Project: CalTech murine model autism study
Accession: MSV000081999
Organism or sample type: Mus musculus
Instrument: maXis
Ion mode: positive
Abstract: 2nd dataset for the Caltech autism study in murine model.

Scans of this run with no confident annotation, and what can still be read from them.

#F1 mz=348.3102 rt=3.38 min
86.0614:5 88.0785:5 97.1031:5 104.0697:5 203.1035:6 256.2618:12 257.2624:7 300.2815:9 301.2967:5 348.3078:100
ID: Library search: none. No confident formula.

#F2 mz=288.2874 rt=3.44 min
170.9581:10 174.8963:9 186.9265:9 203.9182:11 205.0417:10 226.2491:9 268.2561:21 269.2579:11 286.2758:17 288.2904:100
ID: The ion is C17H38NO2+. A better scan would help confirm this.

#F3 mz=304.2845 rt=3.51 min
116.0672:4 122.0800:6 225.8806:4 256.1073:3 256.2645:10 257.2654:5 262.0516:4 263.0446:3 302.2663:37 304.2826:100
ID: Ion formula probably C17H38NO3+.

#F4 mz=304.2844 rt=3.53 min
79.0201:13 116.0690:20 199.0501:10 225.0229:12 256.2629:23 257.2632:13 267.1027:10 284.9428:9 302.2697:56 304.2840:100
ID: The ion is C17H38NO3+.

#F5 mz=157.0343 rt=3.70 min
79.0203:100[C2H7OS+ (loss of C2H6OS)] 80.0215:27 83.0110:8 102.0885:9 106.9994:12[C3H7S2+ (loss of CH6O2)] 109.1022:9 116.0044:42 124.9754:15 146.0063:13 149.0145:11
ID: Ion formula probably C4H13O2S2+. A better scan would help confirm this.

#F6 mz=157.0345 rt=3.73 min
78.9724:8 79.0205:100[C2H7OS+ (loss of C2H6OS)] 110.0229:16 124.0003:16 133.0164:12 139.0179:8 140.9244:6 146.0079:42 151.9811:9 155.0393:11
ID: The ion is C4H13O2S2+. A better scan would help confirm this.

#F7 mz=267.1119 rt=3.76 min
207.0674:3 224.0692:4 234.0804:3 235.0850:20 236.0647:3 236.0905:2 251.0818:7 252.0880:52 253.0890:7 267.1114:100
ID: Reads as metal adduct ion.

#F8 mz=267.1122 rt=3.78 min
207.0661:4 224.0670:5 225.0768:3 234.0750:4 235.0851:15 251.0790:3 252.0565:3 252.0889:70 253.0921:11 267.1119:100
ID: Reads as metal adduct ion.

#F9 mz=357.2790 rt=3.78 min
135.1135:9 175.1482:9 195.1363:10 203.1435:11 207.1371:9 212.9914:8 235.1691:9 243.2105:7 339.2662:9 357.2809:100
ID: The ion is C24H37O2+.

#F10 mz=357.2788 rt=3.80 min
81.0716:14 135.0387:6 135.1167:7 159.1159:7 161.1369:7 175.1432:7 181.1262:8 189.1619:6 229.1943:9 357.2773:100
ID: Ion formula probably C24H37O2+.

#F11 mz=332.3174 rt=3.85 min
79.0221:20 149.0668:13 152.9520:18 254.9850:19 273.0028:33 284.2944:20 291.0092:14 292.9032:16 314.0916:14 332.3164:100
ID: Ion formula probably C19H42NO3+. A better scan would help confirm this. Some main peaks are unassigned, so the spectrum may be mixed.

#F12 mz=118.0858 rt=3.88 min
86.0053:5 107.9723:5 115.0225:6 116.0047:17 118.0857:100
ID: Ion formula probably C5H12NO2+.

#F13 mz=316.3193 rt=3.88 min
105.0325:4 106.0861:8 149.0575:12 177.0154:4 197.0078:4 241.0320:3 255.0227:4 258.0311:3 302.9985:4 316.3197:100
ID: Ion formula probably C19H42NO2+. A better scan would help confirm this.

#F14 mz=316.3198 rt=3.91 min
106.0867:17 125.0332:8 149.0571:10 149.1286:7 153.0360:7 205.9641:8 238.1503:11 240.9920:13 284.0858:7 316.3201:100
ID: Ion formula probably C19H42NO2+. A better scan would help confirm this.

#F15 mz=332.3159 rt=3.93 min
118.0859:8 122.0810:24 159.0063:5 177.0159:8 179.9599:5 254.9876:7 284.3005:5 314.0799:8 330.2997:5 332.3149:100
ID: Ion formula probably C19H42NO3+. A better scan would help confirm this.

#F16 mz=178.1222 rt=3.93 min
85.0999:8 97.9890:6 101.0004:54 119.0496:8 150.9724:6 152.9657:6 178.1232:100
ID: Ion formula probably C11H16NO+. A better scan would help confirm this.

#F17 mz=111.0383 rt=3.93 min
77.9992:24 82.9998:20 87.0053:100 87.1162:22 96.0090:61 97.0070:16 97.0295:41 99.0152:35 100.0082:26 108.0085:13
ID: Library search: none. No confident formula.

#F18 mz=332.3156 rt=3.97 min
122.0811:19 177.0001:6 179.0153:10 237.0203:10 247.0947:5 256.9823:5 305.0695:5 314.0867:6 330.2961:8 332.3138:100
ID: Ion formula probably C19H42NO3+.

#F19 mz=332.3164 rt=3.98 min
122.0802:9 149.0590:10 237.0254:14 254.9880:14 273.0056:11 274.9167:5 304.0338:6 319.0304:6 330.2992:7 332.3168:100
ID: Ion formula probably C19H42NO3+. A better scan would help confirm this.

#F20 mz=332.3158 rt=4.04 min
88.0758:1[C4H10NO+] 122.0811:3[C4H12NO3+] 141.0010:2 159.0068:1 194.9848:2 272.8802:2 272.9988:2 284.2948:13[C18H38NO+ (loss of CH4O2)] 285.2934:3 332.3159:100[C19H42NO3+ (precursor)]
ID: Ion formula probably C19H42NO3+.

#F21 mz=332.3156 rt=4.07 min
118.0857:2[C5H12NO2+] 122.0804:4[C4H12NO3+] 123.0848:1 227.1995:1 254.9902:1 273.0037:1 284.2953:16[C18H38NO+ (loss of CH4O2)] 285.2917:2 314.3047:2[C19H40NO2+ (loss of H2O)] 332.3153:100[C19H42NO3+ (precursor)]
ID: Ion C19H42NO3+, likely [M+H]+ of C19H41NO3; structure open.
Structure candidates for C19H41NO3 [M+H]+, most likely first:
  CCCCCCCCCCCCCCC[N+]([O-])(CCO)CCO (in silico) 20%
  not listed 80%

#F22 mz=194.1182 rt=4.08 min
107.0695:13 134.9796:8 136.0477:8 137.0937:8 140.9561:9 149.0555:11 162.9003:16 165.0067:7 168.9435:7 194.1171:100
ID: Ion formula probably C11H16NO2+. A better scan would help confirm this.

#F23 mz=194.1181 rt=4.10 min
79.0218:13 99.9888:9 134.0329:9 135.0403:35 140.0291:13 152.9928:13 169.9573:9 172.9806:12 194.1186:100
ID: Ion formula probably C11H16NO2+. A better scan would help confirm this.

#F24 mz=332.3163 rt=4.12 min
118.0852:4[C5H12NO2+] 122.0804:5[C4H12NO3+] 194.9852:3 237.0212:4 254.9871:3 284.2928:27[C18H38NO+ (loss of CH4O2)] 314.0836:3 314.3050:3[C19H40NO2+ (loss of H2O)] 330.2976:9 332.3141:100[C19H42NO3+ (precursor)]
ID: Ion formula probably C19H42NO3+.

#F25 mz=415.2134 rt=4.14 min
119.0850:100[C9H11+] 120.0856:13 135.0825:14 145.0963:9 147.0692:18 219.0548:12 270.9581:10 277.0094:9 357.2352:9 415.2091:17[C24H31O6+ (precursor)]
ID: The ion is C24H31O6+. A better scan would help confirm this.
Structure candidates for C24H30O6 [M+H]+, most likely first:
  Dimethyldibenzylidene sorbitol, Cc1ccc(C2OC3COC(c4ccc(C)c(C)c4)OC3C(C(O)CO)O2)cc1C 11%
  CCc1ccc(C2OC3COC(c4ccc(CC)cc4)OC3C(C(O)CO)O2)cc1 8%
  Cc1ccc(C2OC3COC(c4ccc(C)cc4C)OC3C(C(O)CO)O2)c(C)c1 3%
  not listed 78%

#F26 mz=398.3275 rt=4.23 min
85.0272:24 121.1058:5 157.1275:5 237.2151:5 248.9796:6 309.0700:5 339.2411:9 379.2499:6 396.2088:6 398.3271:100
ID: The ion is C23H44NO4+. A better scan would help confirm this.

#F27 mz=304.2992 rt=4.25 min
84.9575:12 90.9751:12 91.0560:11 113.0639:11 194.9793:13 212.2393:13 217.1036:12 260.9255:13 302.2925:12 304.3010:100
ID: Ion formula probably C21H38N+.

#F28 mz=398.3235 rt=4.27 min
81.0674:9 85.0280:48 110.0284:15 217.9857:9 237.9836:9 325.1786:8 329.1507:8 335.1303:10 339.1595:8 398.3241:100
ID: The ion is C23H44NO4+. A better scan would help confirm this.

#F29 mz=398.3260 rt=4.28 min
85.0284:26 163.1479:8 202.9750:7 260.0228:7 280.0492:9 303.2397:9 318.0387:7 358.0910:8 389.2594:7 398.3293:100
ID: Ion formula probably C23H44NO4+.

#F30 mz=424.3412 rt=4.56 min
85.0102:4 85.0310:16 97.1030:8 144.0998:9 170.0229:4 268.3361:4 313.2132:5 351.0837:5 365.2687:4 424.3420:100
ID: The ion is C25H46NO4+. A better scan would help confirm this.
